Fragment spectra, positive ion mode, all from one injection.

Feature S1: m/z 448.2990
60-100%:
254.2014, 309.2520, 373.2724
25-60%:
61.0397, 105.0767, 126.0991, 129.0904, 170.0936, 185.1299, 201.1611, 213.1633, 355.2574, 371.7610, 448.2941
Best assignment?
Tentative composition C26H42NO5+. A better scan would help confirm this. Confidence 0.88. Observed at 677 s. Energy setting: 20.
Peak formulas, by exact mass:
- 129.0904 C7H13O2+
- 185.1299 C14H17+
- 201.1611 C15H21+
- 213.1633 C16H21+
- 355.2574 C24H35O2+ loss of C2H7NO3
- 373.2724 C24H37O3+ loss of C2H5NO2

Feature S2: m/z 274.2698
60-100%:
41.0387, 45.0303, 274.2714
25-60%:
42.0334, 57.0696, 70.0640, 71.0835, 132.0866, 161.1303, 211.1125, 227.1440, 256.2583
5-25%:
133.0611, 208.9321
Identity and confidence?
Tentative composition C16H36NO2+. A better scan would help confirm this. Confidence 0.69. Observed at 673 s. Energy setting: 20.
Peak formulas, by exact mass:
- 41.0387 C3H5+
- 42.0334 C2H4N+
- 57.0696 C4H9+
- 70.0640 C4H8N+
- 71.0835 C5H11+
- 274.2714 C16H36NO2+ (precursor)

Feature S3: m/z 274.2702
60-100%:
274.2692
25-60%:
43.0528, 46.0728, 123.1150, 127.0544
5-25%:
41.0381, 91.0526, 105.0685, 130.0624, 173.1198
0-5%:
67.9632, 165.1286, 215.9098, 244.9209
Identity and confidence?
Tentative composition C16H36NO2+. A better scan would help confirm this. Observed at 674 s. Energy setting: 20.

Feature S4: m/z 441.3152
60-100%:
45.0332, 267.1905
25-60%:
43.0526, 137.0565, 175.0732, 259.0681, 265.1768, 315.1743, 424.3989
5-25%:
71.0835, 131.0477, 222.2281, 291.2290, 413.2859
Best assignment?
Neutral losses: C2H4 to 413.2859. Fragments with one fitting formula: 71.0835 C5H11+, 45.0332 C2H5O+, 43.0526 C3H7+. Formula: undetermined. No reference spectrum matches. Observed at 675 s. Energy setting: 20.

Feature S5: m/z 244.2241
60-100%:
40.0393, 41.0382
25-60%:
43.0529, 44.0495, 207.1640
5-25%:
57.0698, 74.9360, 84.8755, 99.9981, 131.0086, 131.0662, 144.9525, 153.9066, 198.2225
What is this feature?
Ion C14H30NO2+, likely [M+H]+ of C14H29NO2; structure open. A better scan would help confirm this. Confidence 0.89. Observed at 676 s. Energy setting: 20.
Peak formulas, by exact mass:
- 41.0382 C3H5+
- 43.0529 C3H7+
- 44.0495 C2H6N+
- 57.0698 C4H9+
- 198.2225 C13H28N+ loss of CH2O2

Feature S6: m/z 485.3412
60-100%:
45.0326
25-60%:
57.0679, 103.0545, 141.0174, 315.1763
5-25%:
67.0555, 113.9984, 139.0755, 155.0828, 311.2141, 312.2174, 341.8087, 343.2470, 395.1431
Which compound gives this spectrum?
Fragments with one fitting formula: 67.0555 C5H7+, 57.0679 C4H9+, 45.0326 C2H5O+. Formula: undetermined. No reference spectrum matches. Observed at 674 s. Energy setting: 20.

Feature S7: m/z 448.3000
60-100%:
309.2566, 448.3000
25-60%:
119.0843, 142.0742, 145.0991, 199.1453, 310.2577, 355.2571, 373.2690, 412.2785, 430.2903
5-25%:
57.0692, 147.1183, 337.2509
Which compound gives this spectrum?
Tentative composition C26H42NO5+. A better scan would help confirm this. Confidence 0.89. Observed at 678 s. Energy setting: 20.
Peak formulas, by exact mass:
- 57.0692 C4H9+
- 119.0843 C9H11+
- 145.0991 C11H13+
- 199.1453 C15H19+
- 309.2566 C23H33+
- 337.2509 C24H33O+
- 355.2571 C24H35O2+ loss of C2H7NO3
- 373.2690 C24H37O3+ loss of C2H5NO2
- 412.2785 C26H38NO3+ loss of 2 H2O
- 430.2903 C26H40NO4+ loss of H2O
- 448.3000 C26H42NO5+ (precursor)

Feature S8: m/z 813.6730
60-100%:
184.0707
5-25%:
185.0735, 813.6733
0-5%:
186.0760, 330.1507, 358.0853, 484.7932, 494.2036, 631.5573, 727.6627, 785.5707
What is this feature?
A weak lead: SM 42:2;O2, C47H93N2O6P, [M+H]+. Confidence 0.65. Observed at 675 s. Energy setting: 20.
Peak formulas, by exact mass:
- 184.0707 C5H15NO4P+
- 813.6733 C47H94N2O6P+ (precursor)

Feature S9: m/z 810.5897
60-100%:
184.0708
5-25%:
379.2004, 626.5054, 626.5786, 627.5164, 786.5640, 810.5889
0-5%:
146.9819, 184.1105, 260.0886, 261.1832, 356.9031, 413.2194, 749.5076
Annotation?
Likely the lipid PC 38:4 (C46H84NO8P, [M+H]+). Confidence 0.75. Observed at 676 s. Energy setting: 20.
Peak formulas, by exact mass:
- 146.9819 C4H4O4P+
- 184.0708 C5H15NO4P+
- 261.1832 C17H25O2+
- 810.5889 C46H85NO8P+ (precursor)

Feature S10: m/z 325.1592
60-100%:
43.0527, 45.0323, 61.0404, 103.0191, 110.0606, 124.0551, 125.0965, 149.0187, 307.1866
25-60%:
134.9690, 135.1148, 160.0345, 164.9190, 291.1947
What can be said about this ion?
Fragments with one fitting formula: 45.0323 C2H5O+, 43.0527 C3H7+. Candidate ion formulas, none certain: C12H25N2O8+ (score 0.13, explains 59%). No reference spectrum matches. Observed at 676 s. Energy setting: 20.

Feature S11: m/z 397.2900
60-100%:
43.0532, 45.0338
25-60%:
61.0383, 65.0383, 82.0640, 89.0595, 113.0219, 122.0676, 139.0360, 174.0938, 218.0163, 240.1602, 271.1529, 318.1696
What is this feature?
Fragments with one fitting formula: 89.0595 C4H9O2+, 45.0338 C2H5O+, 43.0532 C3H7+. Possible markers: 89.0595 (polyethylene glycol unit). Formula: undetermined. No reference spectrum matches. Observed at 676 s. Energy setting: 20.

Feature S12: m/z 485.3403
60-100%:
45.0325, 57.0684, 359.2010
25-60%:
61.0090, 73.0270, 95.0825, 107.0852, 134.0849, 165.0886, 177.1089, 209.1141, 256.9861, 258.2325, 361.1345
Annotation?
Fragments with one fitting formula: 73.0270 C3H5O2+, 57.0684 C4H9+, 45.0325 C2H5O+. Formula: undetermined. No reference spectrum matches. Observed at 673 s. Energy setting: 20.

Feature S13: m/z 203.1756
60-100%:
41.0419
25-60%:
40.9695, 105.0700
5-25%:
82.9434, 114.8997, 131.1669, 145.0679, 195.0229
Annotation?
Tentative composition C15H23+. A better scan would help confirm this. Some main peaks are unassigned, so the spectrum may be mixed. Observed at 677 s. Energy setting: 20.

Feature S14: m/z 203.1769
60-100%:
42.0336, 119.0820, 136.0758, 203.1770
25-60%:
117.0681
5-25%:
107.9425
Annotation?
Tentative composition C15H23+. A better scan would help confirm this. Some main peaks are unassigned, so the spectrum may be mixed. Observed at 674 s. Energy setting: 20.

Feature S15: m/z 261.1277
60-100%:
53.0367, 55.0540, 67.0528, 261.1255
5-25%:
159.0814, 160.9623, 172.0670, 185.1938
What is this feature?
Fragments with one fitting formula: 55.0540 C4H7+. Formula: undetermined. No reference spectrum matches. Observed at 677 s. Energy setting: 20.

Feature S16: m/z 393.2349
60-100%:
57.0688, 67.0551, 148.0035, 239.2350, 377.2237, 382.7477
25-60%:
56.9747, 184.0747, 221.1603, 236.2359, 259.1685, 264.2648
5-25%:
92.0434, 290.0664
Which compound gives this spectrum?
Fragments with one fitting formula: 67.0551 C5H7+, 57.0688 C4H9+. Formula: undetermined. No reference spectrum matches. Observed at 677 s. Energy setting: 20.

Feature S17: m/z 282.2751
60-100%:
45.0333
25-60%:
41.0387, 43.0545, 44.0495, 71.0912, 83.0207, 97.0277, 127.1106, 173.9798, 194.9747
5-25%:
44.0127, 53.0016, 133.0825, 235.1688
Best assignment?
Tentative composition C18H36NO+. A better scan would help confirm this. Confidence 0.70. Observed at 678 s. Energy setting: 20.
Peak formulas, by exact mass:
- 41.0387 C3H5+
- 43.0545 C3H7+
- 44.0127 CH2NO+
- 44.0495 C2H6N+
- 45.0333 C2H5O+
- 53.0016 C3HO+
- 127.1106 C8H15O+

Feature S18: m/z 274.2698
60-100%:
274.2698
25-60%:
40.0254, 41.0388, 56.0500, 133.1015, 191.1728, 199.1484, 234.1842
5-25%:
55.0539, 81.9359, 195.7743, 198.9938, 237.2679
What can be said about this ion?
Tentative composition C16H36NO2+. A better scan would help confirm this. Observed at 676 s. Energy setting: 20.

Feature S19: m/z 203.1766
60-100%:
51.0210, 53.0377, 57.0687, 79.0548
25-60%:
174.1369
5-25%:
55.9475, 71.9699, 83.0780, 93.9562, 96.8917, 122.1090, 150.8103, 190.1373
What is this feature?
Tentative composition C15H23+. A better scan would help confirm this. Confidence 0.77. Observed at 678 s. Energy setting: 20.
Peak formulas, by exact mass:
- 51.0210 C4H3+
- 53.0377 C4H5+
- 57.0687 C4H9+
- 79.0548 C6H7+

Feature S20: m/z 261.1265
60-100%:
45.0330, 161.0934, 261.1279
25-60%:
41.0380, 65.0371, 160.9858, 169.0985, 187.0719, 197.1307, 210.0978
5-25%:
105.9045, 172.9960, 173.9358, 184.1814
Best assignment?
Fragments with one fitting formula: 45.0330 C2H5O+, 41.0380 C3H5+. Formula: undetermined. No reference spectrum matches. Observed at 675 s. Energy setting: 20.

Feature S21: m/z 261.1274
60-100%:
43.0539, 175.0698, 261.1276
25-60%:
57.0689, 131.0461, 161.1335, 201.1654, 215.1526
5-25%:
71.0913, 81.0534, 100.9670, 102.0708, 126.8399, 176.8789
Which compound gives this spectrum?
Fragments with one fitting formula: 57.0689 C4H9+, 43.0539 C3H7+. Formula: undetermined. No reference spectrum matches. Observed at 675 s. Energy setting: 20.

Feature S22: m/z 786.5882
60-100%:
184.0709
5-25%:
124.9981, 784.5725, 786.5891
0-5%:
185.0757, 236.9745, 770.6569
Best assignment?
The ion is C44H85NO8P+. Class: Glycerophospholipids. A better scan would help confirm this. Confidence 0.91. Observed at 674 s. Energy setting: 20.
Peak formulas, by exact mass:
- 124.9981 C2H6O4P+
- 184.0709 C5H15NO4P+
- 786.5891 C44H85NO8P+ (precursor)

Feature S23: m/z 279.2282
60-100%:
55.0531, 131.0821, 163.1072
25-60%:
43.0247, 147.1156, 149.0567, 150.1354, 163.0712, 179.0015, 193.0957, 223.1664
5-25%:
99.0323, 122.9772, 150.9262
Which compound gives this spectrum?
Tentative composition C18H31O2+. A better scan would help confirm this. Some main peaks are unassigned, so the spectrum may be mixed. Observed at 675 s. Energy setting: 20.

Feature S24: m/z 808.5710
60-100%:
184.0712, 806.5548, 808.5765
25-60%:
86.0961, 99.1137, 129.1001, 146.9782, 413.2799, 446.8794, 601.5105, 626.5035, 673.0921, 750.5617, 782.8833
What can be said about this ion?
The ion is C44H84NNaO8P+. Another ion of the same compound would help confirm this. Observed at 677 s. Energy setting: 20.

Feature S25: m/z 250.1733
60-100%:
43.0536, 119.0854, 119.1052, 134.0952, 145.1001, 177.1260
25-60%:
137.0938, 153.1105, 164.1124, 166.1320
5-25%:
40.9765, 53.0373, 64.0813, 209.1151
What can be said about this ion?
Fragments with one fitting formula: 119.1052 C6H15O2+, 43.0536 C3H7+. Formula: undetermined. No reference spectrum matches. Observed at 676 s. Energy setting: 20.

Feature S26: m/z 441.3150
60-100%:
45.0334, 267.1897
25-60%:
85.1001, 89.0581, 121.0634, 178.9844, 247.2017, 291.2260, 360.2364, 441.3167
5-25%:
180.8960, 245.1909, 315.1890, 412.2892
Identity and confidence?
Fragments with one fitting formula: 89.0581 C4H9O2+, 85.1001 C6H13+, 45.0334 C2H5O+. Possible markers: 89.0581 (polyethylene glycol unit). Formula: undetermined. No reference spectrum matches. Observed at 674 s. Energy setting: 20.

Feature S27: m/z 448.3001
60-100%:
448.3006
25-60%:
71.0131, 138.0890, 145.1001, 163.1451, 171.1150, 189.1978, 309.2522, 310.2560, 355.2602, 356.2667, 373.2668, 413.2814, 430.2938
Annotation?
Ion C26H42NO5+, likely [M+H]+ of C26H41NO5; structure open. A better scan would help confirm this. Confidence 0.87. Observed at 677 s. Energy setting: 20.
Possible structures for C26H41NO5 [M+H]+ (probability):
- CC(CCC(=O)NCC(=O)O)C1CCC2C3CCC4CC(O)CCC4(C)C3CC(=O)C12C (in silico), p=0.13
- not listed, p=0.87
Peak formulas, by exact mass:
- 71.0131 C3H3O2+
- 138.0890 C8H12NO+
- 145.1001 C11H13+
- 171.1150 C13H15+
- 355.2602 C24H35O2+ loss of C2H7NO3
- 430.2938 C26H40NO4+ loss of H2O
- 448.3006 C26H42NO5+ (precursor)

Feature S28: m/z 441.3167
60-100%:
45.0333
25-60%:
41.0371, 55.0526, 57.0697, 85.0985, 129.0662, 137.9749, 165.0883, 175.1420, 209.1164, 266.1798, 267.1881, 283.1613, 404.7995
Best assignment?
Fragments with one fitting formula: 57.0697 C4H9+, 55.0526 C4H7+, 45.0333 C2H5O+, 41.0371 C3H5+. Formula: undetermined. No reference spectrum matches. Observed at 673 s. Energy setting: 20.

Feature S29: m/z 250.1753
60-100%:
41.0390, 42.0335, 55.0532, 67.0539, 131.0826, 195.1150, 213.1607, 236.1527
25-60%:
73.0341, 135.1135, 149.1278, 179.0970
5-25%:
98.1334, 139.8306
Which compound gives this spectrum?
Fragments with one fitting formula: 55.0532 C4H7+, 42.0335 C2H4N+, 41.0390 C3H5+. Formula: undetermined. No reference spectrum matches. Observed at 674 s. Energy setting: 20.

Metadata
Sample origin: Homo sapiens
Acquired on: Bruker TIMS tof MS
Preparation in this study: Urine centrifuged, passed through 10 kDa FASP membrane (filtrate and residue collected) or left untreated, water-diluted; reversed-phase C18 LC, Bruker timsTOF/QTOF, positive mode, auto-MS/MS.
Sample: material: urine; extract: FASP filtrate; factor: Metabolite peak Area; sample source: Urine; chromatography: Reversed phase; Bruker Intensity Solo 1.8 C18-2 (2.1 × 100 mm 1.8 μm 90 Å)
Data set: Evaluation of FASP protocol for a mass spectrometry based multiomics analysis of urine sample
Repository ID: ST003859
